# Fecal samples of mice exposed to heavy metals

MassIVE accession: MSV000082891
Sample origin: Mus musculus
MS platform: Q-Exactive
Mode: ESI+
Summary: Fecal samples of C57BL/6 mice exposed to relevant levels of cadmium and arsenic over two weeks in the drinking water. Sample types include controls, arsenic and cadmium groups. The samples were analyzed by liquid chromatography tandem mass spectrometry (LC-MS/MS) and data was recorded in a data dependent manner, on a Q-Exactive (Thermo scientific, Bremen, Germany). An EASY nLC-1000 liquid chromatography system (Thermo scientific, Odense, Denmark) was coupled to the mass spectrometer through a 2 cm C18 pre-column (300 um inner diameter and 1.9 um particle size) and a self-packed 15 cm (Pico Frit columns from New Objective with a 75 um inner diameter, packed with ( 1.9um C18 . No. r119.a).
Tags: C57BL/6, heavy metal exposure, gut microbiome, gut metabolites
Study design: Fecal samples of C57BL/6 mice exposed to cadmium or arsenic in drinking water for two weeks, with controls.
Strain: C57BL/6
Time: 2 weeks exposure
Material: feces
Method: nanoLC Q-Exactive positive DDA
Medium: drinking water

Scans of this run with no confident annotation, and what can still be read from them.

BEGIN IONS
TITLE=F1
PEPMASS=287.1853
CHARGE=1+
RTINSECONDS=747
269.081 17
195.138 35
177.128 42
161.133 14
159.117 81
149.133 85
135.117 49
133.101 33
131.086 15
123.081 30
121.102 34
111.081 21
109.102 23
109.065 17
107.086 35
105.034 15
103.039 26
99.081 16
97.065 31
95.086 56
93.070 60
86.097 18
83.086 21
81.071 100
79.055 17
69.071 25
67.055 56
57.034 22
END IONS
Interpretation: Low-mass fragments fit 149.133 C11H17+, 135.117 C10H15+, 121.102 C9H13+, 111.081 C7H11O+, 109.102 C8H13+, 107.086 C8H11+, 103.039 C4H7O3+, 99.081 C6H11O+, 97.065 C6H9O+, 95.086 C7H11+, 93.070 C7H9+, 86.097 C5H12N+, 83.086 C6H11+, 81.071 C6H9+, 79.055 C6H7+, 69.071 C5H9+, 67.055 C5H7+, 57.034 C3H5O+.

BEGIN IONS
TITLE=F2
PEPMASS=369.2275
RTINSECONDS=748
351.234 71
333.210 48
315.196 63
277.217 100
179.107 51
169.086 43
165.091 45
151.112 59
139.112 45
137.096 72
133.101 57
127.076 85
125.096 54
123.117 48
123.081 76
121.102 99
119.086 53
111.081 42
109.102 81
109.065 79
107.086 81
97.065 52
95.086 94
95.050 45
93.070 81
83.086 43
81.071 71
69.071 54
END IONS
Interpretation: Ion C20H33O6+, likely [M+H]+ of C20H32O6; structure open.
Fragment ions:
315.196 C20H27O3+ (3 H2O lost)
277.217 C18H29O2+ (C2H4O4 lost)
179.107 C11H15O2+ (C9H18O4 lost)
169.086 C9H13O3+
165.091 C10H13O2+
151.112 C10H15O+
139.112 C9H15O+
137.096 C9H13O+
133.101 C10H13+
127.076 C7H11O2+
125.096 C8H13O+
123.117 C9H15+
123.081 C8H11O+
121.102 C9H13+
119.086 C9H11+
111.081 C7H11O+
109.102 C8H13+
109.065 C7H9O+
107.086 C8H11+
97.065 C6H9O+
95.086 C7H11+
95.050 C6H7O+
93.070 C7H9+
83.086 C6H11+
81.071 C6H9+
69.071 C5H9+

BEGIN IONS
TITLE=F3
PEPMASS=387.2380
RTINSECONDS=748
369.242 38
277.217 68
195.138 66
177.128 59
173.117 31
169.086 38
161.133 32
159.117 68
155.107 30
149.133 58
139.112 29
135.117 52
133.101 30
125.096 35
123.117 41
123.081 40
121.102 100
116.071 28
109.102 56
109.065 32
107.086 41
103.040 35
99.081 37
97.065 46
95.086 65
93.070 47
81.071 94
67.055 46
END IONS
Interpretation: Ion formula probably C20H35O7+. Another ion of the same compound would help confirm this.
Fragment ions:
277.217 C18H29O2+ (C2H6O5 lost)
195.138 C12H19O2+ (C8H16O5 lost)
177.128 C12H17O+
173.117 C9H17O3+
169.086 C9H13O3+
161.133 C12H17+
159.117 C12H15+
155.107 C9H15O2+
149.133 C11H17+
139.112 C9H15O+
135.117 C10H15+
133.101 C10H13+
125.096 C8H13O+
123.117 C9H15+
123.081 C8H11O+
121.102 C9H13+
109.102 C8H13+
109.065 C7H9O+
107.086 C8H11+
103.040 C4H7O3+
99.081 C6H11O+
97.065 C6H9O+
95.086 C7H11+
93.070 C7H9+
81.071 C6H9+
67.055 C5H7+

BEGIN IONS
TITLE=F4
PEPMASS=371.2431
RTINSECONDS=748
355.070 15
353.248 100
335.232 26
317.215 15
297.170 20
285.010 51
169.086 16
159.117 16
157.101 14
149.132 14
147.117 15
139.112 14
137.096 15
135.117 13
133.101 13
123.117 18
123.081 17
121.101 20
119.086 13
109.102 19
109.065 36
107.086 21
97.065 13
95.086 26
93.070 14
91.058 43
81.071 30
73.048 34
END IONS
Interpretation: Ion formula probably C20H35O6+.
Fragment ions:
297.170 C16H25O5+ (C4H10O lost)
169.086 C9H13O3+
159.117 C12H15+
157.101 C12H13+
149.132 C11H17+
147.117 C11H15+
139.112 C9H15O+
137.096 C9H13O+
135.117 C10H15+
133.101 C10H13+
123.117 C9H15+
123.081 C8H11O+
121.101 C9H13+
119.086 C9H11+
109.102 C8H13+
109.065 C7H9O+
107.086 C8H11+
97.065 C6H9O+
95.086 C7H11+
93.070 C7H9+
81.071 C6H9+

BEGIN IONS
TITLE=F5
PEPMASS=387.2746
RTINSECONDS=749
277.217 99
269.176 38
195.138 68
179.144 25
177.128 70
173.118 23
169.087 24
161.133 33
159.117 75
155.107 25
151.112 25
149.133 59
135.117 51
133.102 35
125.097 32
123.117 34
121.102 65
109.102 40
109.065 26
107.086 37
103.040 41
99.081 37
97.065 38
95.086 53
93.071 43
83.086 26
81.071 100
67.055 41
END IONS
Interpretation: A weak lead: MG 18:2;O2, C21H38O6, [M+H]+.
Fragment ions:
277.217 C18H29O2+ (C3H10O4 lost)
269.176 C15H25O4+ (C6H14O2 lost)
195.138 C12H19O2+ (C9H20O4 lost)
179.144 C12H19O+
177.128 C12H17O+
173.118 C9H17O3+
169.087 C9H13O3+
161.133 C12H17+
159.117 C12H15+
155.107 C9H15O2+
151.112 C10H15O+
149.133 C11H17+
135.117 C10H15+
133.102 C10H13+
125.097 C8H13O+
123.117 C9H15+
121.102 C9H13+
109.102 C8H13+
109.065 C7H9O+
107.086 C8H11+
103.040 C4H7O3+
99.081 C6H11O+
97.065 C6H9O+
95.086 C7H11+
93.071 C7H9+
83.086 C6H11+
81.071 C6H9+
67.055 C5H7+

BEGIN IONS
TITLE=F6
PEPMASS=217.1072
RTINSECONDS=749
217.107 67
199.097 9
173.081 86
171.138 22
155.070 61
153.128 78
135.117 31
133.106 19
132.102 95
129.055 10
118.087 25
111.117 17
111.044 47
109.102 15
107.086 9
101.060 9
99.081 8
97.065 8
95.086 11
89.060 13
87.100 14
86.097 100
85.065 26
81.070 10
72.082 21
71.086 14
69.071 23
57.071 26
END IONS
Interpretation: Losses from the precursor: C5H8O4 to 85.065. Low-mass fragments fit 111.117 C8H15+, 109.102 C8H13+, 107.086 C8H11+, 101.060 C5H9O2+, 99.081 C6H11O+, 97.065 C6H9O+, 95.086 C7H11+, 89.060 C4H9O2+, 86.097 C5H12N+, 85.065 C5H9O+, 81.070 C6H9+, 72.082 C4H10N+, 71.086 C5H11+, 69.071 C5H9+, 57.071 C4H9+.

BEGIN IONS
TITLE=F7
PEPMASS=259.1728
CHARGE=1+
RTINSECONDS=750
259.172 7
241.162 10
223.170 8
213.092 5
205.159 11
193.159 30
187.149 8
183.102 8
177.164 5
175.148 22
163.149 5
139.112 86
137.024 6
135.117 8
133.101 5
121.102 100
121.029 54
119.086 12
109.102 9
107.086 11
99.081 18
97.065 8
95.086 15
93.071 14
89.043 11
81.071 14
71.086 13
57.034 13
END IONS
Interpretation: Losses from the precursor: H2O to 241.162. Formula candidates: C14H27O2S+ (score 0.71, explains 97%). Assuming C14H27O2S+: assigned ions: 241.162 C14H25OS+, 223.170 C14H23O2+, 205.159 C14H21O+, 193.159 C13H21O+, 187.149 C14H19+, 177.164 C13H21+, 175.148 C13H19+, 163.149 C12H19+, 139.112 C9H15O+, 135.117 C10H15+, 133.101 C10H13+, 121.102 C9H13+, 119.086 C9H11+, 109.102 C8H13+, 107.086 C8H11+, 99.081 C6H11O+, 97.065 C6H9O+, 95.086 C7H11+, 93.071 C7H9+, 89.043 C4H9S+, 81.071 C6H9+, 71.086 C5H11+, 57.034 C3H5O+.

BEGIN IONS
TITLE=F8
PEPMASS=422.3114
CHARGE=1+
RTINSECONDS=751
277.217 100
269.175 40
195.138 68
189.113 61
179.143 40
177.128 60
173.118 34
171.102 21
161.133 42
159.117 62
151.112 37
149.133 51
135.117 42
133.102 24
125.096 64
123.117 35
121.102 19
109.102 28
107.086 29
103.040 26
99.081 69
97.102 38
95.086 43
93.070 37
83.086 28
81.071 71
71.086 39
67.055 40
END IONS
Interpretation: Likely the lipid MG 18:1;O3 (C21H40O7, [M+NH4]+).
Fragment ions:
277.217 C18H29O2+ (C3H15NO5 lost)
195.138 C12H19O2+
189.113 C9H17O4+
179.143 C12H19O+
177.128 C12H17O+
173.118 C9H17O3+
171.102 C9H15O3+
161.133 C12H17+
159.117 C12H15+
151.112 C10H15O+
149.133 C11H17+
135.117 C10H15+
133.102 C10H13+
125.096 C8H13O+
123.117 C9H15+
121.102 C9H13+
109.102 C8H13+
107.086 C8H11+
103.040 C4H7O3+
99.081 C6H11O+
97.102 C7H13+
95.086 C7H11+
93.070 C7H9+
83.086 C6H11+
81.071 C6H9+
71.086 C5H11+
67.055 C5H7+

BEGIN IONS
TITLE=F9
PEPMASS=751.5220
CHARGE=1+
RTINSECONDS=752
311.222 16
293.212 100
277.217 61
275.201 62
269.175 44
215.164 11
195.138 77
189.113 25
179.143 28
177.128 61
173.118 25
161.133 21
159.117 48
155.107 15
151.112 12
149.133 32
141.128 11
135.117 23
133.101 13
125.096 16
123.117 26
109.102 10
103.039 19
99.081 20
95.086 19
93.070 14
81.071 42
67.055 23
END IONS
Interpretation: Low-mass fragments fit 161.133 C12H17+, 159.117 C12H15+, 149.133 C11H17+, 135.117 C10H15+, 133.101 C10H13+, 123.117 C9H15+, 109.102 C8H13+, 103.039 C4H7O3+, 99.081 C6H11O+, 95.086 C7H11+, 93.070 C7H9+, 81.071 C6H9+, 67.055 C5H7+. Formula candidates: C39H75O13+ (score 0.46, explains 100%).

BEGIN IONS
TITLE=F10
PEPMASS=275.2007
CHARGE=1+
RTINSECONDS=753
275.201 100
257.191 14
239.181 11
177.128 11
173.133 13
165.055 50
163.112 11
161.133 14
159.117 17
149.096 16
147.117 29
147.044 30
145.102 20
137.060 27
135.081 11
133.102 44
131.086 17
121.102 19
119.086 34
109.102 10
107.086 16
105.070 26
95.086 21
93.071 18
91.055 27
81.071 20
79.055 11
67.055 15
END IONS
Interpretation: The ion is C18H27O2+.
Fragment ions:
275.201 C18H27O2+ precursor
257.191 C18H25O+ (H2O lost)
239.181 C18H23+ (2 H2O lost)
177.128 C12H17O+ (C6H10O lost)
173.133 C13H17+ (C5H10O2 lost)
163.112 C11H15O+ (C7H12O lost)
161.133 C12H17+ (C6H10O2 lost)
159.117 C12H15+ (C6H12O2 lost)
149.096 C10H13O+ (C8H14O lost)
147.117 C11H15+ (C7H12O2 lost)
147.044 C9H7O2+ (C9H20 lost)
145.102 C11H13+ (C7H14O2 lost)
137.060 C8H9O2+ (C10H18 lost)
135.081 C9H11O+ (C9H16O lost)
133.102 C10H13+ (C8H14O2 lost)
131.086 C10H11+ (C8H16O2 lost)
121.102 C9H13+ (C9H14O2 lost)
119.086 C9H11+ (C9H16O2 lost)
109.102 C8H13+ (C10H14O2 lost)
107.086 C8H11+ (C10H16O2 lost)
105.070 C8H9+ (C10H18O2 lost)
95.086 C7H11+ (C11H16O2 lost)
93.071 C7H9+ (C11H18O2 lost)
91.055 C7H7+ (C11H20O2 lost)
81.071 C6H9+ (C12H18O2 lost)
79.055 C6H7+ (C12H20O2 lost)
67.055 C5H7+

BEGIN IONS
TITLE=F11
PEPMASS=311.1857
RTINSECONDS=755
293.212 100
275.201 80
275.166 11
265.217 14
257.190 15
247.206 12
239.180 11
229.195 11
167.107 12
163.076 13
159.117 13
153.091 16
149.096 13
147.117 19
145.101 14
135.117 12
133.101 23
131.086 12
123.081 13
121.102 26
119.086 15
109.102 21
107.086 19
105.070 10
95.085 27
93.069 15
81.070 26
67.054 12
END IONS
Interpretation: Ion formula probably C17H27O5+.
Fragment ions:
275.166 C17H23O3+ (2 H2O lost)
167.107 C10H15O2+ (C7H12O3 lost)
163.076 C10H11O2+ (C7H16O3 lost)
159.117 C12H15+ (C5H12O5 lost)
153.091 C9H13O2+ (C8H14O3 lost)
149.096 C10H13O+ (C7H14O4 lost)
147.117 C11H15+ (C6H12O5 lost)
145.101 C11H13+ (C6H14O5 lost)
135.117 C10H15+ (C7H12O5 lost)
133.101 C10H13+ (C7H14O5 lost)
131.086 C10H11+ (C7H16O5 lost)
123.081 C8H11O+ (C9H16O4 lost)
121.102 C9H13+ (C8H14O5 lost)
119.086 C9H11+ (C8H16O5 lost)
109.102 C8H13+
107.086 C8H11+
105.070 C8H9+
95.085 C7H11+
93.069 C7H9+
81.070 C6H9+
67.054 C5H7+

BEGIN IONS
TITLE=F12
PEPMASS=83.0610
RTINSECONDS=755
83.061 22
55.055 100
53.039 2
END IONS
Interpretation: Ion formula probably C4H7N2+.

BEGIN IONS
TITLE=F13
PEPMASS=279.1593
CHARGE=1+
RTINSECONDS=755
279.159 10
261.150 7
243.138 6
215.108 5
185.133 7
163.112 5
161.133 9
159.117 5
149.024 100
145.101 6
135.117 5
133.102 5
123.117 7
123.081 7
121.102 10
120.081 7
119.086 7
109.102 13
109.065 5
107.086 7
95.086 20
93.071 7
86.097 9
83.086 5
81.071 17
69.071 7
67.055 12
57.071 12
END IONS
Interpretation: [M+H]+ of C16H22O4; a weak lead is Dibutyl phthalate, CCCCOC(=O)c1ccccc1C(=O)OCCCC or something close to it. Likely class: Benzene and substituted derivatives.
Structure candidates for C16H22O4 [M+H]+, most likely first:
Dibutyl phthalate, CCCCOC(=O)c1ccccc1C(=O)OCCCC (0.63)
Diisobutyl phthalate, CC(C)COC(=O)c1ccccc1C(=O)OCC(C)C (0.06)
none of these (0.31)
Fragment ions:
279.159 C16H23O4+ precursor
261.150 C16H21O3+ (H2O lost)
243.138 C16H19O2+ (2 H2O lost)
215.108 C14H15O2+ (C2H8O2 lost)
185.133 C14H17+ (C2H6O4 lost)
163.112 C11H15O+ (C5H8O3 lost)
161.133 C12H17+ (C4H6O4 lost)
159.117 C12H15+ (C4H8O4 lost)
149.024 C8H5O3+ (C8H18O lost)
145.101 C11H13+ (C5H10O4 lost)
135.117 C10H15+ (C6H8O4 lost)
133.102 C10H13+ (C6H10O4 lost)
123.117 C9H15+ (C7H8O4 lost)
123.081 C8H11O+ (C8H12O3 lost)
121.102 C9H13+ (C7H10O4 lost)
119.086 C9H11+ (C7H12O4 lost)
109.102 C8H13+ (C8H10O4 lost)
109.065 C7H9O+ (C9H14O3 lost)
107.086 C8H11+ (C8H12O4 lost)
95.086 C7H11+ (C9H12O4 lost)
93.071 C7H9+ (C9H14O4 lost)
83.086 C6H11+ (C10H12O4 lost)
81.071 C6H9+ (C10H14O4 lost)
69.071 C5H9+
67.055 C5H7+
57.071 C4H9+

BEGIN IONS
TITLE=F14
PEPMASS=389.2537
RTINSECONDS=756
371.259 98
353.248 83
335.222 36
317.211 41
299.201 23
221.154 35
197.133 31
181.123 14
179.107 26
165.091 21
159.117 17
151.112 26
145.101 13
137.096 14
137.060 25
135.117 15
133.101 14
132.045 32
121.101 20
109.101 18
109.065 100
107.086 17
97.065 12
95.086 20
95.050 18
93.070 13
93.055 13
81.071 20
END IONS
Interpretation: Losses from the precursor: 3 H2O to 335.222. Low-mass fragments fit 159.117 C12H15+, 145.101 C11H13+, 135.117 C10H15+, 133.101 C10H13+, 121.101 C9H13+, 109.101 C8H13+, 107.086 C8H11+, 97.065 C6H9O+, 95.086 C7H11+, 95.050 C6H7O+, 93.070 C7H9+, 93.055 C3H9O3+, 81.071 C6H9+.

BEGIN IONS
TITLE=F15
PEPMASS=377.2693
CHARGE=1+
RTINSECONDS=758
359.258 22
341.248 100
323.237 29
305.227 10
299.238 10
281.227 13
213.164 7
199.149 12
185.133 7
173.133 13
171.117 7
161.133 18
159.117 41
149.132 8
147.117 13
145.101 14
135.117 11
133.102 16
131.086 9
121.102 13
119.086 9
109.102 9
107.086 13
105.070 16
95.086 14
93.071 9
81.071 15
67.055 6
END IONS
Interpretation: Tentatively Norcholic acid, CC(CC(=O)O)C1CCC2C3C(O)CC4CC(O)CCC4(C)C3CC(O)C12C (C23H38O5, [M+H-H2O]+).
Structure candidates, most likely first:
Norcholic acid, CC(CC(=O)O)C1CCC2C3C(O)CC4CC(O)CCC4(C)C3CC(O)C12C as [M+H-H2O]+ (0.57)
Noravicholic acid, CC(CC(=O)O)C1C(O)CC2C3C(O)CC4CC(O)CCC4(C)C3CCC21C as [M+H-H2O]+ (0.06)
CC(CC(=O)O)C1CCC2C3C=CC4CC(O)CCC4(C)C3CC(O)C12C as [M+H]+ (0.05)
Norhyocholic acid, CC(CC(=O)O)C1CCC2C3C(O)C(O)C4CC(O)CCC4(C)C3CCC12C as [M+H-H2O]+ (0.03)
none of these (0.29)
Fragment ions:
359.258 C23H35O3+ (H2O lost)
341.248 C23H33O2+ (2 H2O lost)
323.237 C23H31O+ (3 H2O lost)
305.227 C23H29+ (H8O4 lost)
299.238 C21H31O+ (C2H6O3 lost)
281.227 C21H29+ (C2H8O4 lost)
213.164 C16H21+ (C7H16O4 lost)
199.149 C15H19+ (C8H18O4 lost)
185.133 C14H17+ (C9H20O4 lost)
173.133 C13H17+
171.117 C13H15+
161.133 C12H17+
159.117 C12H15+
149.132 C11H17+
147.117 C11H15+
145.101 C11H13+
135.117 C10H15+
133.102 C10H13+
131.086 C10H11+
121.102 C9H13+
119.086 C9H11+
109.102 C8H13+
107.086 C8H11+
105.070 C8H9+
95.086 C7H11+
93.071 C7H9+
81.071 C6H9+
67.055 C5H7+

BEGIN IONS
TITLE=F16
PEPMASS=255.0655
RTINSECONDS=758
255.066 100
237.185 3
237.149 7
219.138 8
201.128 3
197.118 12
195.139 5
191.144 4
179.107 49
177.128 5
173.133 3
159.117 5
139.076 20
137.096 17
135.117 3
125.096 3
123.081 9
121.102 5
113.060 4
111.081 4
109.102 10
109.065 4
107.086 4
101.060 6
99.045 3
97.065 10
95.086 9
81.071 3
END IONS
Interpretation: The ion is C15H11O4+. Another ion of the same compound would help confirm this.

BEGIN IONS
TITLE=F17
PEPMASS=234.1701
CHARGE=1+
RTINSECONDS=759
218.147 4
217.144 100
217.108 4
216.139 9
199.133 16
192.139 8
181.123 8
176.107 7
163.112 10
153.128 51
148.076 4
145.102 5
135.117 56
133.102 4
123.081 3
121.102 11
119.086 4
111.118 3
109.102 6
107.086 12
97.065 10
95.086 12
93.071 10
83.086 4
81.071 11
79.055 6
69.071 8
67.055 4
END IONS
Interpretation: Tentatively Undecanedioic acid, O=C(O)CCCCCCCCCC(=O)O (C11H20O4, [M+NH4]+).
Structure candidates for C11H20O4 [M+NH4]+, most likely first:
Undecanedioic acid, O=C(O)CCCCCCCCCC(=O)O (0.65)
none of these (0.35)
Fragment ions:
217.144 C11H21O4+ (NH3 lost)
199.133 C11H19O3+ (H2O + NH3 lost)
181.123 C11H17O2+ (2 H2O + NH3 lost)
163.112 C11H15O+ (H9NO3 lost)
153.128 C10H17O+ (CH7NO3 lost)
145.102 C11H13+ (H11NO4 lost)
135.117 C10H15+ (CH9NO4 lost)
133.102 C10H13+ (CH11NO4 lost)
121.102 C9H13+ (C2H11NO4 lost)
109.102 C8H13+ (C3H11NO4 lost)
107.086 C8H11+ (C3H13NO4 lost)
97.065 C6H9O+ (C5H15NO3 lost)
95.086 C7H11+ (C4H13NO4 lost)
93.071 C7H9+ (C4H15NO4 lost)
83.086 C6H11+ (C5H13NO4 lost)
81.071 C6H9+ (C5H15NO4 lost)
79.055 C6H7+ (C5H17NO4 lost)
69.071 C5H9+ (C6H15NO4 lost)

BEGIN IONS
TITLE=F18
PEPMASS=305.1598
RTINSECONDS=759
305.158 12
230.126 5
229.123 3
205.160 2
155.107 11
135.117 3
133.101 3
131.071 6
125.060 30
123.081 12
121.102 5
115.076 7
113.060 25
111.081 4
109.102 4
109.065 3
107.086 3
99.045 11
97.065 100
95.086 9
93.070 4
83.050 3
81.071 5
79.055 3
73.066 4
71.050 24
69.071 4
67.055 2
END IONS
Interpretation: Ion formula probably C14H25O7+.
Fragment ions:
305.158 C14H25O7+ precursor
155.107 C9H15O2+ (C5H10O5 lost)
131.071 C6H11O3+ (C8H14O4 lost)
125.060 C7H9O2+ (C7H16O5 lost)
123.081 C8H11O+ (C6H14O6 lost)
121.102 C9H13+ (C5H12O7 lost)
115.076 C6H11O2+ (C8H14O5 lost)
113.060 C6H9O2+ (C8H16O5 lost)
111.081 C7H11O+ (C7H14O6 lost)
109.102 C8H13+ (C6H12O7 lost)
99.045 C5H7O2+
97.065 C6H9O+
95.086 C7H11+
81.071 C6H9+
71.050 C4H7O+

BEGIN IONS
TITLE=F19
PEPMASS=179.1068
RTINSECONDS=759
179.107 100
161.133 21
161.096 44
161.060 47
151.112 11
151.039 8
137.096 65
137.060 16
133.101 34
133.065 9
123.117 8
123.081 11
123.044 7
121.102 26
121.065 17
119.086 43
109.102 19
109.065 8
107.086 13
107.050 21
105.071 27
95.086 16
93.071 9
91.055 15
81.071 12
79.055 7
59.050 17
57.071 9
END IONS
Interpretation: Ion C11H15O2+, likely [M+H]+ of C11H14O2; structure open.
Fragment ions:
179.107 C11H15O2+ precursor
161.096 C11H13O+ (H2O lost)
151.112 C10H15O+ (CO lost)
137.096 C9H13O+ (C2H2O lost)
137.060 C8H9O2+ (C3H6 lost)
133.101 C10H13+ (CH2O2 lost)
133.065 C9H9O+ (C2H6O lost)
123.117 C9H15+ (C2O2 lost)
123.081 C8H11O+ (C3H4O lost)
123.044 C7H7O2+ (C4H8 lost)
121.102 C9H13+ (C2H2O2 lost)
121.065 C8H9O+ (C3H6O lost)
119.086 C9H11+ (C2H4O2 lost)
109.102 C8H13+ (C3H2O2 lost)
109.065 C7H9O+ (C4H6O lost)
107.086 C8H11+ (C3H4O2 lost)
107.050 C7H7O+ (C4H8O lost)
105.071 C8H9+ (C3H6O2 lost)
95.086 C7H11+ (C4H4O2 lost)
93.071 C7H9+ (C4H6O2 lost)
91.055 C7H7+ (C4H8O2 lost)
81.071 C6H9+ (C5H6O2 lost)
79.055 C6H7+ (C5H8O2 lost)
59.050 C3H7O+ (C8H8O lost)
57.071 C4H9+ (C7H6O2 lost)
